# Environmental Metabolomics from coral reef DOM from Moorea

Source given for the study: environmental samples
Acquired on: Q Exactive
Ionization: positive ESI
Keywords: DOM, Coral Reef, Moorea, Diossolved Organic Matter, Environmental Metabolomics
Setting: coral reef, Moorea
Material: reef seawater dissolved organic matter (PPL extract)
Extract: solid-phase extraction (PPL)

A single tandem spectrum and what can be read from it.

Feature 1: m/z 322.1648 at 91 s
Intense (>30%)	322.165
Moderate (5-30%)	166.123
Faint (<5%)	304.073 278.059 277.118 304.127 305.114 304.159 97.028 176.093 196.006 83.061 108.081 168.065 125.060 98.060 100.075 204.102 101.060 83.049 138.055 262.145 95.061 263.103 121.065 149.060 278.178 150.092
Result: Small ions: 168.065 C8H10NO3+, 166.123 C10H16NO+, 150.092 C9H12NO+, 138.055 C7H8NO2+, 125.060 C7H9O2+, 121.065 C8H9O+, 108.081 C7H10N+, 101.060 C5H9O2+, 100.075 C5H10NO+, 98.060 C5H8NO+, 97.028 C5H5O2+, 95.061 C5H7N2+, 83.061 C4H7N2+, 83.049 C5H7O+. Formula: undetermined. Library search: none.
